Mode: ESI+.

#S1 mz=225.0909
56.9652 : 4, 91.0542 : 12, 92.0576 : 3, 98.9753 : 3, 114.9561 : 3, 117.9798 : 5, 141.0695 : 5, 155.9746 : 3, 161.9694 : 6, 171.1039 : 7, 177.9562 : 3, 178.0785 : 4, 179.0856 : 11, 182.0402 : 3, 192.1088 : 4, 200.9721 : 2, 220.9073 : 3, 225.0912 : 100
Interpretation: Tentative composition C15H13O2+. This spectrum alone may not be enough to confirm it. It comes off at 818 s.

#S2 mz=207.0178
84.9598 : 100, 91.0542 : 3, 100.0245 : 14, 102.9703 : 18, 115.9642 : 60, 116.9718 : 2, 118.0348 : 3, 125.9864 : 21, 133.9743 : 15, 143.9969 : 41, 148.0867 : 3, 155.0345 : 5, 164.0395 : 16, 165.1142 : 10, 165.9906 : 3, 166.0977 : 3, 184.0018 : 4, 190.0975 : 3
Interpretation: Reads as inorganic or metal-containing ion. It comes off at 802 s.

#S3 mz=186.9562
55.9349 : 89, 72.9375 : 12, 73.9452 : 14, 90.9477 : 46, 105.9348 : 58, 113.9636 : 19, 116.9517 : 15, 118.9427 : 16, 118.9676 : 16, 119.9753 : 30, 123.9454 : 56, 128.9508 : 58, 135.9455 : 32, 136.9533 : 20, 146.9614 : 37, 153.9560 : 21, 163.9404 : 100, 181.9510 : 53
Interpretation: Reads as inorganic or metal-containing ion. It comes off at 805 s.

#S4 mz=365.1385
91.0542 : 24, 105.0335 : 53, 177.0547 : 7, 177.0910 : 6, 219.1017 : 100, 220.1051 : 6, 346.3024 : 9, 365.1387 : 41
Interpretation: Tentative composition C22H21O5+. It comes off at 818 s.
Fragment ions: m/z 365.1387 C22H21O5+ (precursor); m/z 219.1017 C13H15O3+; m/z 177.0910 C11H13O2+; m/z 177.0547 C10H9O3+; m/z 105.0335 C7H5O+; m/z 91.0542 C7H7+

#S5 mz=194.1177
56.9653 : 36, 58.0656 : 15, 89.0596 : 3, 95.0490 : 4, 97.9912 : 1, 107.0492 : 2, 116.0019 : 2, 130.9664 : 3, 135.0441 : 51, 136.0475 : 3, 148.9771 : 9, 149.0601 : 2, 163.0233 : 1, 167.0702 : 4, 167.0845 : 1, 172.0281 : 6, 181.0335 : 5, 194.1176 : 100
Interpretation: C11H16NO2+; most likely C11H15NO2 as [M+H]+. No structure assigned. It comes off at 802 s.
Fragment ions: m/z 194.1176 C11H16NO2+ (precursor); m/z 135.0441 C8H7O2+ (C3H9N lost); m/z 95.0490 C6H7O+ (C5H9NO lost); m/z 58.0656 C3H8N+

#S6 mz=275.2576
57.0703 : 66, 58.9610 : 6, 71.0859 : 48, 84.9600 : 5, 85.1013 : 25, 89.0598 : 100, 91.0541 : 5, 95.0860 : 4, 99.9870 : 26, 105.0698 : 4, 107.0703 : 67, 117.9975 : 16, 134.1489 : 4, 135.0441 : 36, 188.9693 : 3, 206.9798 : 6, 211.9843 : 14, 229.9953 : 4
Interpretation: [M+H]+ of C16H34O3; a weak lead is 2-(2-dodecoxyethoxy)ethanol, CCCCCCCCCCCCOCCOCCO or something close to it. Class: Organooxygen compounds. It comes off at 819 s.
Fragment ions: m/z 107.0703 C4H11O3+; m/z 85.1013 C6H13+; m/z 71.0859 C5H11+; m/z 57.0703 C4H9+
Structure candidates for C16H34O3 [M+H]+, most likely first: 2-(2-dodecoxyethoxy)ethanol, CCCCCCCCCCCCOCCOCCO 67%; 3-dodecoxy-2-methoxypropan-1-ol, CCCCCCCCCCCCOCC(CO)OC 3%; other 30%

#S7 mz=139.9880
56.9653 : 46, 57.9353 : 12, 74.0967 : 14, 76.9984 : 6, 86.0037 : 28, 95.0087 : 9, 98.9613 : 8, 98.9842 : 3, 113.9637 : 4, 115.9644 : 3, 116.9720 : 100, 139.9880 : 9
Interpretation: Reads as inorganic or metal-containing ion. It comes off at 813 s.

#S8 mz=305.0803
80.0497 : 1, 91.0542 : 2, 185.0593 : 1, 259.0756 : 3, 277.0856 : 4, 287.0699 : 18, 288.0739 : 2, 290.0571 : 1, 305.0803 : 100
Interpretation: C19H13O4+; most likely C19H12O4 as [M+H]+. No structure assigned. It comes off at 812 s.
Fragment ions: m/z 305.0803 C19H13O4+ (precursor); m/z 287.0699 C19H11O3+ (H2O lost); m/z 277.0856 C18H13O3+ (CO lost); m/z 259.0756 C18H11O2+ (CH2O2 lost); m/z 185.0593 C12H9O2+; m/z 91.0542 C7H7+

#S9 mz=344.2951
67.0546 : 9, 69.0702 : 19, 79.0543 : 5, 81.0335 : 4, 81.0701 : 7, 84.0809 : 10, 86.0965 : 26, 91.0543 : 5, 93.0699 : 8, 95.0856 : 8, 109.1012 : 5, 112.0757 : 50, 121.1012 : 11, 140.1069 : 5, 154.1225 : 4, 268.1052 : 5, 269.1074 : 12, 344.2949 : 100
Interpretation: Likely the lipid FA 18:4 amide of piperidine (C23H37NO, [M+H]+). It comes off at 817 s.
Fragment ions: m/z 344.2949 C23H38NO+ (precursor); m/z 154.1225 C9H16NO+; m/z 140.1069 C8H14NO+; m/z 121.1012 C9H13+; m/z 112.0757 C6H10NO+; m/z 109.1012 C8H13+; m/z 95.0856 C7H11+; m/z 93.0699 C7H9+; m/z 91.0543 C7H7+; m/z 86.0965 C5H12N+; m/z 84.0809 C5H10N+; m/z 81.0701 C6H9+; m/z 81.0335 C5H5O+; m/z 79.0543 C6H7+; m/z 69.0702 C5H9+; m/z 67.0546 C5H7+

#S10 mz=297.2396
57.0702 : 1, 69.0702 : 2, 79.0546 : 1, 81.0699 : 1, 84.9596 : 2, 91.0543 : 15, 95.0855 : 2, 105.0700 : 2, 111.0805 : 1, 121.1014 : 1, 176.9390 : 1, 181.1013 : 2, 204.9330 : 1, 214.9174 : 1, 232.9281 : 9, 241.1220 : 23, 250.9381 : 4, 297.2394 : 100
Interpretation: Ion formula C16H34NaO3+; adduct and structure open. This ion alone may not settle the call. It comes off at 815 s.

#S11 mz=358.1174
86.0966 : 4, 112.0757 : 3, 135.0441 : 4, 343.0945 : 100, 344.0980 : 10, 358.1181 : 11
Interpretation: No formula scored well. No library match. It comes off at 809 s.

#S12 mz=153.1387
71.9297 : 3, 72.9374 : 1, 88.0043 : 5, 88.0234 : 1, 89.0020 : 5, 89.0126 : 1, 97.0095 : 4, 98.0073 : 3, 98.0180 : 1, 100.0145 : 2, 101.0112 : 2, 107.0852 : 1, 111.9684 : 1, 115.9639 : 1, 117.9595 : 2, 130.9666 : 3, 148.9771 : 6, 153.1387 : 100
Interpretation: Tentative composition C9H17N2+. This ion alone may not settle the call. It comes off at 818 s.

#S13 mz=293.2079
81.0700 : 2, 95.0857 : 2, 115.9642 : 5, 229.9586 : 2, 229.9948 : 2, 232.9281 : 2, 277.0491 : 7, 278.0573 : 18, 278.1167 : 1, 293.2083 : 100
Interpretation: Ion formula C16H30NaO3+; adduct and structure open. This ion alone may not settle the call. It comes off at 811 s.

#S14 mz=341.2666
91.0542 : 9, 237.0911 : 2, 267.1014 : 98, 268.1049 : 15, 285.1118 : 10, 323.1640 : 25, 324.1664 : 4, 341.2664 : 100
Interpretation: Ion formula C18H38NaO4+; adduct and structure open. This ion alone may not settle the call. Much of the strong signal is not assigned to this ion. It comes off at 814 s.

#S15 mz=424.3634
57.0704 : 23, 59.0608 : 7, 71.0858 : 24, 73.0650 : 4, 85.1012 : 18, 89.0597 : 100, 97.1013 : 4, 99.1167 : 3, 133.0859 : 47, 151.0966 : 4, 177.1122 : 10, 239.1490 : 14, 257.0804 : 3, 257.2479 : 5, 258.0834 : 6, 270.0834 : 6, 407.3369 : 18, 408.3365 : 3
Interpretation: [M+NH4]+ of C22H46O6; a weak lead is Laureth-5, CCCCCCCCCCCCOCCOCCOCCOCCOCCO or something close to it. It comes off at 810 s.
Fragment ions: m/z 407.3369 C22H47O6+ (NH3 lost); m/z 239.1490 C10H23O6+; m/z 85.1012 C6H13+; m/z 71.0858 C5H11+; m/z 57.0704 C4H9+
Structure candidates for C22H46O6 [M+NH4]+, most likely first: Laureth-5, CCCCCCCCCCCCOCCOCCOCCOCCOCCO 69%; CCCCCC(C)CCCCCOCCOCCOCCOCCOCCO 7%; CCCCCCCCC(C)CCOCCOCCOCCOCCOCCO 6%; CCCCCCC(C)CCCCOCCOCCOCCOCCOCCO 3%; other 15%

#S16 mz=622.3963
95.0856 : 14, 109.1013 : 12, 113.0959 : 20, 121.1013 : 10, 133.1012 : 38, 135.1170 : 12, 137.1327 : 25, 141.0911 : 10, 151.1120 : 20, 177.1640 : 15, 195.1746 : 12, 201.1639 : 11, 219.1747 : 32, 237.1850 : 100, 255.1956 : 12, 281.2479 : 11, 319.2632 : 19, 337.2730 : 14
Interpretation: Low-mass fragments fit 151.1120 C10H15O+, 141.0911 C8H13O2+, 137.1327 C10H17+, 135.1170 C10H15+, 133.1012 C10H13+, 121.1013 C9H13+, 109.1013 C8H13+, 95.0856 C7H11+. Tentative formulas, best first: C34H56NO9+, score 0.32. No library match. It comes off at 812 s.

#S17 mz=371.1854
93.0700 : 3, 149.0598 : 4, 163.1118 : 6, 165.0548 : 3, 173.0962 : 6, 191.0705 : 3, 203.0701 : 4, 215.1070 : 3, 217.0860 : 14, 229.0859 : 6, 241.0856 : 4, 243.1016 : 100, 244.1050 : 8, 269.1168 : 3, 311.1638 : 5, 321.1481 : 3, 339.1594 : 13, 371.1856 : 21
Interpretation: C22H27O5+; most likely C22H26O5 as [M+H]+. No structure assigned. It comes off at 811 s.
Fragment ions: m/z 371.1856 C22H27O5+ (precursor); m/z 339.1594 C21H23O4+ (CH4O lost); m/z 311.1638 C20H23O3+ (C2H4O2 lost); m/z 243.1016 C15H15O3+; m/z 229.0859 C14H13O3+; m/z 217.0860 C13H13O3+; m/z 173.0962 C12H13O+; m/z 163.1118 C11H15O+; m/z 149.0598 C9H9O2+

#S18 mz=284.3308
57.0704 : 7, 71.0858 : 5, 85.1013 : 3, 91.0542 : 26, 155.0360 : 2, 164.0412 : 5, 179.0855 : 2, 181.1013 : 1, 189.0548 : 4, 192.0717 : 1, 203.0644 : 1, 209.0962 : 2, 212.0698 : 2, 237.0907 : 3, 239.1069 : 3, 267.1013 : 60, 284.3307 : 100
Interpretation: Low-mass fragments fit 71.0858 C5H11+, 57.0704 C4H9+. No formula scored well. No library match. It comes off at 817 s.

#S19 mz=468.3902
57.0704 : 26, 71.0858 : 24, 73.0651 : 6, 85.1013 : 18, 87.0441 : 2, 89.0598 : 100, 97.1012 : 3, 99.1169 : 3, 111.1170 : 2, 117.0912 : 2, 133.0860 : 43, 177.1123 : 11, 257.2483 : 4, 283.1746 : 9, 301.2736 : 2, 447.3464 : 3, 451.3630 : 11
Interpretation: [M+NH4]+ of C24H50O7; a weak lead is Hexaethylene glycol monododecyl ether, CCCCCCCCCCCCOCCOCCOCCOCCOCCOCCO or something close to it. It comes off at 807 s.
Fragment ions: m/z 451.3630 C24H51O7+ (NH3 lost); m/z 283.1746 C12H27O7+; m/z 257.2483 C16H33O2+; m/z 85.1013 C6H13+; m/z 73.0651 C4H9O+; m/z 71.0858 C5H11+; m/z 57.0704 C4H9+
Structure candidates for C24H50O7 [M+NH4]+, most likely first: Hexaethylene glycol monododecyl ether, CCCCCCCCCCCCOCCOCCOCCOCCOCCOCCO 57%; other 43%

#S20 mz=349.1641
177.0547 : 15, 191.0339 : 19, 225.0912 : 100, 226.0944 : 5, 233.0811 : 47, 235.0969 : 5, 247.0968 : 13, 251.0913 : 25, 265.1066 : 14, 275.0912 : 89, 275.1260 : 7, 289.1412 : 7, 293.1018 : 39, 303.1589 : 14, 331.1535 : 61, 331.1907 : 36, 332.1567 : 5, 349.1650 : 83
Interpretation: Ion formula C19H25O6+; adduct and structure open. It comes off at 821 s.
Fragment ions: m/z 349.1650 C19H25O6+ (precursor); m/z 331.1535 C19H23O5+ (H2O lost); m/z 303.1589 C18H23O4+ (CH2O2 lost); m/z 293.1018 C15H17O6+ (C4H8 lost); m/z 275.0912 C15H15O5+ (C4H10O lost); m/z 265.1066 C14H17O5+ (C5H8O lost); m/z 251.0913 C13H15O5+ (C6H10O lost); m/z 247.0968 C14H15O4+; m/z 235.0969 C13H15O4+; m/z 233.0811 C13H13O4+; m/z 191.0339 C10H7O4+; m/z 177.0547 C10H9O3+

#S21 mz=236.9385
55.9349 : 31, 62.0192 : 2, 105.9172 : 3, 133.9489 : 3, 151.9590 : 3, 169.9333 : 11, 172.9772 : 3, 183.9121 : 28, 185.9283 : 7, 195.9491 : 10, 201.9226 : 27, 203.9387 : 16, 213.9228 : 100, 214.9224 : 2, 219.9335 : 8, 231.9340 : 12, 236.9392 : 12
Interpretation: Reads as inorganic or metal-containing ion. It comes off at 815 s.

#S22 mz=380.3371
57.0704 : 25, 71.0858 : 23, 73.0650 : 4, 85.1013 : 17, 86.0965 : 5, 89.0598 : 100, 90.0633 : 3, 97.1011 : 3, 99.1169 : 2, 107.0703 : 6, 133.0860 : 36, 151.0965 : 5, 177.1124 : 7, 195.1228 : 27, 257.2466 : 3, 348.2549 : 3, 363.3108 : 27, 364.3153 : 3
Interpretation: Likely 3,6,9,12-Tetraoxatetracosan-1-ol, CCCCCCCCCCCCOCCOCCOCCOCCO or a close isomer (C20H42O5, [M+NH4]+). It comes off at 813 s.
Fragment ions: m/z 363.3108 C20H43O5+ (NH3 lost); m/z 195.1228 C8H19O5+; m/z 151.0965 C6H15O4+; m/z 107.0703 C4H11O3+; m/z 85.1013 C6H13+; m/z 71.0858 C5H11+; m/z 57.0704 C4H9+
Structure candidates for C20H42O5 [M+NH4]+, most likely first: 3,6,9,12-Tetraoxatetracosan-1-ol, CCCCCCCCCCCCOCCOCCOCCOCCO 80%; 2-[2-[2-[2-(5-methylundecoxy)ethoxy]ethoxy]ethoxy]ethanol, CCCCCCC(C)CCCCOCCOCCOCCOCCO 5%; other 15%

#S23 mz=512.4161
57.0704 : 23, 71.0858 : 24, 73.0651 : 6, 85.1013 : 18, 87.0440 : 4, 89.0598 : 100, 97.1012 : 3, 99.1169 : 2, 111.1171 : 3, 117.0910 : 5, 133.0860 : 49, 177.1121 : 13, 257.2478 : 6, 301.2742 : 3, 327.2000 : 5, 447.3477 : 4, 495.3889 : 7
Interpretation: [M+NH4]+ of C26H54O8; a weak lead is Dodecylheptaglycol, CCCCCCCCCCCCOCCOCCOCCOCCOCCOCCOCCO or something close to it. Class: Organooxygen compounds. It comes off at 806 s.
Fragment ions: m/z 495.3889 C26H55O8+ (NH3 lost); m/z 327.2000 C14H31O8+; m/z 257.2478 C16H33O2+; m/z 177.1121 C8H17O4+; m/z 133.0860 C6H13O3+; m/z 117.0910 C6H13O2+; m/z 89.0598 C4H9O2+; m/z 85.1013 C6H13+; m/z 73.0651 C4H9O+; m/z 71.0858 C5H11+; m/z 57.0704 C4H9+
Structure candidates for C26H54O8 [M+NH4]+, most likely first: Dodecylheptaglycol, CCCCCCCCCCCCOCCOCCOCCOCCOCCOCCOCCO 54%; other 46%

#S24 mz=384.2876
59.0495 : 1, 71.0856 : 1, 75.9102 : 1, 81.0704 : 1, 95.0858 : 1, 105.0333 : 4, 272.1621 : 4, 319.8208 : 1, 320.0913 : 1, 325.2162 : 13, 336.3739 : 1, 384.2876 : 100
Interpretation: Low-mass fragments fit 95.0858 C7H11+, 59.0495 C3H7O+. Tentative formulas, best first: C25H38NO2+, score 0.13. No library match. It comes off at 807 s.

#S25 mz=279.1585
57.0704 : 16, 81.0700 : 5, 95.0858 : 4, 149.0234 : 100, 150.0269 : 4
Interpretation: C16H23O4+; most likely C16H22O4 as [M+H]+. No structure assigned. It comes off at 808 s.
Fragment ions: m/z 149.0234 C8H5O3+; m/z 95.0858 C7H11+; m/z 81.0700 C6H9+; m/z 57.0704 C4H9+
Structure candidates for C16H22O4 [M+H]+, most likely first: Dibutyl phthalate, CCCCOC(=O)c1ccccc1C(=O)OCCCC 30%; Diisobutyl phthalate, CC(C)COC(=O)c1ccccc1C(=O)OCC(C)C 8%; other 62%

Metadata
Mass spectrometer: Q-Exactive plus
Study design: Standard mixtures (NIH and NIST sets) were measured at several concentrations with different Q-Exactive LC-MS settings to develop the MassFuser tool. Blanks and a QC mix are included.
Method: MS1 resolution 17K, TOP8
Run type: standard
Material: NIH standard mixture
Dose: concentration level 1
Dataset: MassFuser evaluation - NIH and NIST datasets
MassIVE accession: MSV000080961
